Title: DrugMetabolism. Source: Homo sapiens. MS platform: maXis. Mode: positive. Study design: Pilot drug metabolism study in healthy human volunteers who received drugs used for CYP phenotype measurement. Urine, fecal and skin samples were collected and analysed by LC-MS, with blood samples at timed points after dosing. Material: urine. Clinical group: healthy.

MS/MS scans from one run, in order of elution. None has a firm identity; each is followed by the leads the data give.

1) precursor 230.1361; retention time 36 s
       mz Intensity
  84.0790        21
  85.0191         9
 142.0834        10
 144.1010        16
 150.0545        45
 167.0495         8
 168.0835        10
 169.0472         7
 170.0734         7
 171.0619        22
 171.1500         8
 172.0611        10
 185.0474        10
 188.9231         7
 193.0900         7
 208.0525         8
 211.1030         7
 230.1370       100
Mass differences fit C3H9N to 171.0619, C6H10O4 to 84.0790. Fragments with one fitting formula: 84.0790 C5H10N+. Possible markers: 84.0790 (lysine or pipecolate immonium). No formula scored well. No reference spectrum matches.

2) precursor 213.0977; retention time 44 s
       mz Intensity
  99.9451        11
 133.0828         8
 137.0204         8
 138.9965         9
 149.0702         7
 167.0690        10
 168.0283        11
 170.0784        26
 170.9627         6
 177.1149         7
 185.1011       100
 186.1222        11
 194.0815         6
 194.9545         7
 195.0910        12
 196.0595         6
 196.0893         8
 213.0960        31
Tentatively CN(C=O)c1c(N)n(C)c(=O)n(C)c1=O (C8H12N4O3, [M+H]+). This scan alone may not settle the call. (p = 0.67).
Structure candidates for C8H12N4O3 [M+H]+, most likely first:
- CN(C=O)c1c(N)n(C)c(=O)n(C)c1=O: 0.67
- none of these: 0.33
Assigned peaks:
- 213.0960 C8H13N4O3+ precursor
- 185.1011 C7H13N4O2+ (CO lost)

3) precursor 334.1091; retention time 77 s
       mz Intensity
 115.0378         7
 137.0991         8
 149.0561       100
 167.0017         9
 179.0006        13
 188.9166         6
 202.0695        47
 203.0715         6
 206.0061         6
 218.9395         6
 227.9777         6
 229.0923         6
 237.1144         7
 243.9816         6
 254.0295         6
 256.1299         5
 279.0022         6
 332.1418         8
Ion formula probably C12H17N5NaO5+. Another ion of the same compound would help confirm this. (p = 0.75).
Assigned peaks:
- 202.0695 C7H9N5NaO+
- 115.0378 C5H7O3+

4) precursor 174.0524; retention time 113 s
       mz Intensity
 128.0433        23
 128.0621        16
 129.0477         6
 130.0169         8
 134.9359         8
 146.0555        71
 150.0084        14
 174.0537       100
Formula candidates: C5H8N3O4+, score 0.17. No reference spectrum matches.

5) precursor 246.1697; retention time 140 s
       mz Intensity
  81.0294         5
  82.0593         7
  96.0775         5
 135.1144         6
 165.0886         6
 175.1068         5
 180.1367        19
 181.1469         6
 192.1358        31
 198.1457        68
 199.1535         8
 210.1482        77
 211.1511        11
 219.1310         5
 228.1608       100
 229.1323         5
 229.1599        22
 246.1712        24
Ion formula probably C12H24NO4+. (p = 0.85).
Assigned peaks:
- 246.1712 C12H24NO4+ precursor
- 228.1608 C12H22NO3+ (H2O lost)
- 210.1482 C12H20NO2+ (2 H2O lost)
- 192.1358 C12H18NO+ (3 H2O lost)
- 180.1367 C11H18NO+ (CH6O3 lost)
- 165.0886 C10H13O2+ (C2H11NO2 lost)

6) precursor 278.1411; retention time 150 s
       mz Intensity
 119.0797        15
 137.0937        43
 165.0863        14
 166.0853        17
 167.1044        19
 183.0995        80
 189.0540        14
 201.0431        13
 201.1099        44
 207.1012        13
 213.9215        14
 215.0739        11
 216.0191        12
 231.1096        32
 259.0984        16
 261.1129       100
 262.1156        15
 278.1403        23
C12H24NO4S+; most likely C12H20O4S as [M+NH4]+. No structure assigned. This scan alone may not settle the call. (p = 0.88).
Assigned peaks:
- 278.1403 C12H24NO4S+ precursor
- 261.1129 C12H21O4S+ (NH3 lost)
- 215.0739 C10H15O3S+ (C2H9NO lost)
- 201.1099 C10H17O4+ (C2H7NS lost)
- 183.0995 C10H15O3+ (C2H9NOS lost)
- 167.1044 C10H15O2+
- 166.0853 C9H12NO2+

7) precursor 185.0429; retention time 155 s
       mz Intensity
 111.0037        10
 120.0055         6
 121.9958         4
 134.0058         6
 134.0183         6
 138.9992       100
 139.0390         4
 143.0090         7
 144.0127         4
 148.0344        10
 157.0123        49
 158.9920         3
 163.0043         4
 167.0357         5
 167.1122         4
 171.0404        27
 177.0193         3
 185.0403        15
Ion formula probably C8H9O5+. Another ion of the same compound would help confirm this. Some main peaks are unassigned, so the spectrum may be mixed.

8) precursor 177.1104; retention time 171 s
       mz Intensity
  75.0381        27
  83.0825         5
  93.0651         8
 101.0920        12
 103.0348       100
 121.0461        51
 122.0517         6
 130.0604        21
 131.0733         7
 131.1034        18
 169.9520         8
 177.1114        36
Ion formula C8H17O4+; adduct and structure open. This scan alone may not settle the call. Some main peaks are unassigned, so the spectrum may be mixed.

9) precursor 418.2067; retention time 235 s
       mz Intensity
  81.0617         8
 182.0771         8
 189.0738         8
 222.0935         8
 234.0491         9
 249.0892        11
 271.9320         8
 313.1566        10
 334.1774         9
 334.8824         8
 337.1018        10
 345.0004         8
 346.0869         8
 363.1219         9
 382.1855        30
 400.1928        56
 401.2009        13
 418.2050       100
Mass differences fit H2O to 400.1928, 2 H2O to 382.1855. No formula scored well. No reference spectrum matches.
